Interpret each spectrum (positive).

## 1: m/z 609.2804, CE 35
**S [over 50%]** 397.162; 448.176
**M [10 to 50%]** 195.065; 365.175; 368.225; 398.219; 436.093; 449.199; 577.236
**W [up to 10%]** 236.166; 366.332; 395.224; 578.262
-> Tentatively Reserpine, COC(=O)C1C2CC3c4[nH]c5cc(OC)ccc5c4CCN3CC2CC(OC(=O)c2cc(OC)c(OC)c(OC)c2)C1OC (C33H40N2O9, [M+H]+). A better scan would help confirm this. Estimated probability 0.51. RT = 2.4 min.
Ranked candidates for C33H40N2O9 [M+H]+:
Reserpine, COC(=O)C1C2CC3c4[nH]c5cc(OC)ccc5c4CCN3CC2CC(OC(=O)c2cc(OC)c(OC)c(OC)c2)C1OC, p=0.51
Methoserpidine, COC(=O)C1C2CC3c4[nH]c5ccc(OC)cc5c4CCN3CC2CC(OC(=O)c2cc(OC)c(OC)c(OC)c2)C1OC, p=0.13
something else, p=0.36
Assigned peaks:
195.065 C10H11O4+
236.166 C14H22NO2+
365.175 C23H25O4+
398.219 C20H32NO7+
448.176 C26H26NO6+

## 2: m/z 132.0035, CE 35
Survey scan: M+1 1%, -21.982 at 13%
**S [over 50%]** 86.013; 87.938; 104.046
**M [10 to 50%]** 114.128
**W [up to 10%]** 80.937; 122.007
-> Reads as inorganic or metal-containing ion. A better scan would help confirm this. Estimated probability 0.78. RT = 2.3 min

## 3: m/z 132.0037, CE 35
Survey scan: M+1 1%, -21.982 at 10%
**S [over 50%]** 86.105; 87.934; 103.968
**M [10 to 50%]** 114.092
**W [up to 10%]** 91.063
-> Reads as inorganic or metal-containing ion. Estimated probability 0.80. RT = 2.3 min

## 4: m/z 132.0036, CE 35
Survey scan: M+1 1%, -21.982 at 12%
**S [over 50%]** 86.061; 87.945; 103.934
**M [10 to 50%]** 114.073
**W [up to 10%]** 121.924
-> Reads as inorganic or metal-containing ion. A better scan would help confirm this. Estimated probability 0.78. RT = 2.2 min

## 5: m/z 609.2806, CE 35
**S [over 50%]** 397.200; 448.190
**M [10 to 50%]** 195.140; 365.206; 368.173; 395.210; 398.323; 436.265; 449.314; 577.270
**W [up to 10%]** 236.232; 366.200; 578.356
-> Tentatively Reserpine, COC(=O)C1C2CC3c4[nH]c5cc(OC)ccc5c4CCN3CC2CC(OC(=O)c2cc(OC)c(OC)c(OC)c2)C1OC (C33H40N2O9, [M+H]+). A better scan would help confirm this. Estimated probability 0.51. RT = 2.5 min.
Ranked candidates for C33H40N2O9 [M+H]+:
Reserpine, COC(=O)C1C2CC3c4[nH]c5cc(OC)ccc5c4CCN3CC2CC(OC(=O)c2cc(OC)c(OC)c(OC)c2)C1OC, p=0.51
Methoserpidine, COC(=O)C1C2CC3c4[nH]c5ccc(OC)cc5c4CCN3CC2CC(OC(=O)c2cc(OC)c(OC)c(OC)c2)C1OC, p=0.13
something else, p=0.36
Assigned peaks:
195.140 C12H19O2+
365.206 C19H29N2O5+
436.265 C31H34NO+
448.190 C30H26NO3+

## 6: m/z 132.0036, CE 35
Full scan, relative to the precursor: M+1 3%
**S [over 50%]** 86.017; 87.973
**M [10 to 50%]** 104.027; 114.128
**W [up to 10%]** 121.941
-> Reads as inorganic or metal-containing ion. A better scan would help confirm this. Estimated probability 0.78. RT = 2.5 min

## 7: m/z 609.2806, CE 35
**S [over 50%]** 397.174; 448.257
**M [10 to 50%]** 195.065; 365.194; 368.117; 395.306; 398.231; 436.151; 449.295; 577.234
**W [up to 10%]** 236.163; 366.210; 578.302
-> Tentatively Reserpine, COC(=O)C1C2CC3c4[nH]c5cc(OC)ccc5c4CCN3CC2CC(OC(=O)c2cc(OC)c(OC)c(OC)c2)C1OC (C33H40N2O9, [M+H]+). A better scan would help confirm this. Estimated probability 0.51. RT = 2.3 min.
Ranked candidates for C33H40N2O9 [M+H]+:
Reserpine, COC(=O)C1C2CC3c4[nH]c5cc(OC)ccc5c4CCN3CC2CC(OC(=O)c2cc(OC)c(OC)c(OC)c2)C1OC, p=0.51
Methoserpidine, COC(=O)C1C2CC3c4[nH]c5ccc(OC)cc5c4CCN3CC2CC(OC(=O)c2cc(OC)c(OC)c(OC)c2)C1OC, p=0.16
something else, p=0.33
Assigned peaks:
195.065 C10H11O4+
236.163 C14H22NO2+
397.174 C22H25N2O5+
398.231 C24H32NO4+

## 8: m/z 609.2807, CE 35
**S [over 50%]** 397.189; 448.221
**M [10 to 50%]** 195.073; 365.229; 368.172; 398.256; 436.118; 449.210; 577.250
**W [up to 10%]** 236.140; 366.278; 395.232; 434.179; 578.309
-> Tentatively Reserpine, COC(=O)C1C2CC3c4[nH]c5cc(OC)ccc5c4CCN3CC2CC(OC(=O)c2cc(OC)c(OC)c(OC)c2)C1OC (C33H40N2O9, [M+H]+). A better scan would help confirm this. Estimated probability 0.51. RT = 2.2 min.
Ranked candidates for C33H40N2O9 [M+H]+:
Reserpine, COC(=O)C1C2CC3c4[nH]c5cc(OC)ccc5c4CCN3CC2CC(OC(=O)c2cc(OC)c(OC)c(OC)c2)C1OC, p=0.51
Methoserpidine, COC(=O)C1C2CC3c4[nH]c5ccc(OC)cc5c4CCN3CC2CC(OC(=O)c2cc(OC)c(OC)c(OC)c2)C1OC, p=0.13
something else, p=0.36
Assigned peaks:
366.278 C25H36NO+
368.172 C18H26NO7+
395.232 C24H31N2O3+
434.179 C22H28NO8+
577.250 C32H37N2O8+ (CH4O lost)

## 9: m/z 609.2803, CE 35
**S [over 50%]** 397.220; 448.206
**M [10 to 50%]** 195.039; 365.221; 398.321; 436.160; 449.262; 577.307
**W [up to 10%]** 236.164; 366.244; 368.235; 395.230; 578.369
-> Ion formula probably C33H41N2O9+. RT = 2.3 min

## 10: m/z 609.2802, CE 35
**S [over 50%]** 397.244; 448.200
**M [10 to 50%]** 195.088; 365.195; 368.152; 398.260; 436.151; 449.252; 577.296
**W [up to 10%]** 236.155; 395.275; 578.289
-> Ion formula probably C33H41N2O9+. A better scan would help confirm this. Estimated probability 0.88. RT = 2.4 min.
Assigned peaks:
195.088 C7H15O6+
395.275 C30H35+

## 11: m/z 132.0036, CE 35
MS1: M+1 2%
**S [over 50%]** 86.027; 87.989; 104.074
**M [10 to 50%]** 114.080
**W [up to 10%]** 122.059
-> Reads as inorganic or metal-containing ion. A better scan would help confirm this. Estimated probability 0.78. RT = 2.2 min

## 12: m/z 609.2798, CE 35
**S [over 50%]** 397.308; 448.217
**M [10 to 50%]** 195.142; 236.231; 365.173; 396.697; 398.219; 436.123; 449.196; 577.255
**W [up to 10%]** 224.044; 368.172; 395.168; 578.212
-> Likely Reserpine, COC(=O)C1C2CC3c4[nH]c5cc(OC)ccc5c4CCN3CC2CC(OC(=O)c2cc(OC)c(OC)c(OC)c2)C1OC or a close isomer (C33H40N2O9, [M+H]+). A better scan would help confirm this. Estimated probability 0.75. RT = 2.2 min.
Ranked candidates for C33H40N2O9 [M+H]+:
Reserpine, COC(=O)C1C2CC3c4[nH]c5cc(OC)ccc5c4CCN3CC2CC(OC(=O)c2cc(OC)c(OC)c(OC)c2)C1OC, p=0.40
Methoserpidine, COC(=O)C1C2CC3c4[nH]c5ccc(OC)cc5c4CCN3CC2CC(OC(=O)c2cc(OC)c(OC)c(OC)c2)C1OC, p=0.13
something else, p=0.47
Assigned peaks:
368.172 C18H26NO7+
395.168 C20H27O8+
398.219 C20H32NO7+
449.196 C27H29O6+
577.255 C32H37N2O8+ (CH4O lost)

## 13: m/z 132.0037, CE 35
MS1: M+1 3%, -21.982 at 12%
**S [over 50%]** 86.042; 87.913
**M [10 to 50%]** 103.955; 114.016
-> Reads as inorganic or metal-containing ion. Estimated probability 0.80. RT = 2.5 min

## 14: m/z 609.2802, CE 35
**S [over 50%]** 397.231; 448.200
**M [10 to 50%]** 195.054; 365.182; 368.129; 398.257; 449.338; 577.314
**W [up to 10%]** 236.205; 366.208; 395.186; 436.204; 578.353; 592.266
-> Ion formula probably C33H41N2O9+. RT = 2.2 min

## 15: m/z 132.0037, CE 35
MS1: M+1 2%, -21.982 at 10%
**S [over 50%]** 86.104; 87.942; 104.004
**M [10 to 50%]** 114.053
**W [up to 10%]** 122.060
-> Reads as inorganic or metal-containing ion. A better scan would help confirm this. Estimated probability 0.78. RT = 2.2 min

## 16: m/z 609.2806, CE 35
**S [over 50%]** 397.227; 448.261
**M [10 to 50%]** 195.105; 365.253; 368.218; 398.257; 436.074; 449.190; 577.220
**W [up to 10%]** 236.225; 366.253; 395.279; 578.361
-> Tentatively Reserpine, COC(=O)C1C2CC3c4[nH]c5cc(OC)ccc5c4CCN3CC2CC(OC(=O)c2cc(OC)c(OC)c(OC)c2)C1OC (C33H40N2O9, [M+H]+). A better scan would help confirm this. Estimated probability 0.58. RT = 2.3 min.
Ranked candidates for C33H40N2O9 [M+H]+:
Reserpine, COC(=O)C1C2CC3c4[nH]c5cc(OC)ccc5c4CCN3CC2CC(OC(=O)c2cc(OC)c(OC)c(OC)c2)C1OC, p=0.58
Methoserpidine, COC(=O)C1C2CC3c4[nH]c5ccc(OC)cc5c4CCN3CC2CC(OC(=O)c2cc(OC)c(OC)c(OC)c2)C1OC, p=0.13
something else, p=0.29
Assigned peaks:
397.227 C27H29N2O+
449.190 C22H29N2O8+

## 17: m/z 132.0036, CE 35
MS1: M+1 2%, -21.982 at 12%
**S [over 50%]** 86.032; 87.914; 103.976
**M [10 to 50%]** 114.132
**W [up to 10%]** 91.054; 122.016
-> Reads as inorganic or metal-containing ion. A better scan would help confirm this. Estimated probability 0.78. RT = 2.4 min

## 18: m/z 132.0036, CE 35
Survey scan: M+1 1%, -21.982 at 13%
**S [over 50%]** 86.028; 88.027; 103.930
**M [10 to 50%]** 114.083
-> Reads as inorganic or metal-containing ion. A better scan would help confirm this. Estimated probability 0.78. RT = 2.4 min

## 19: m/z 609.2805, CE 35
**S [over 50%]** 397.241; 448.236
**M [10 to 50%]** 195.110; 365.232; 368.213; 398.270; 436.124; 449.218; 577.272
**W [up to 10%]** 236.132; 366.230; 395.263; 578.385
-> Ion formula probably C33H41N2O9+. A better scan would help confirm this. Estimated probability 0.81. RT = 2.4 min.
Assigned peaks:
398.270 C25H36NO3+

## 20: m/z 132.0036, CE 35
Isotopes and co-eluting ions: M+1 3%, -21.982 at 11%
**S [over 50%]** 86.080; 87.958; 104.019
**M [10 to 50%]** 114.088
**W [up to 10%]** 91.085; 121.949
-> Reads as inorganic or metal-containing ion. A better scan would help confirm this. Estimated probability 0.78. RT = 2.4 min

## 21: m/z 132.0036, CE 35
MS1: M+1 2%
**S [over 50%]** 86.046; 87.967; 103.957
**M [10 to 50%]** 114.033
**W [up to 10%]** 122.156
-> Reads as inorganic or metal-containing ion. A better scan would help confirm this. Estimated probability 0.78. RT = 2.3 min

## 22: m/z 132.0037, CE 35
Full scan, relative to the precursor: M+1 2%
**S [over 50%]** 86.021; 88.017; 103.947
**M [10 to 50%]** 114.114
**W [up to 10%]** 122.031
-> Reads as inorganic or metal-containing ion. A better scan would help confirm this. Estimated probability 0.78. RT = 2.3 min

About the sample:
Study organism: Cucurbita maxima
MS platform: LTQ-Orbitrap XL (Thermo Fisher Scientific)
Run details: tissue: fruit; treatment: boiled; organism: Cucurbita maxima
Dataset: LC-MS analysis of boiled squash
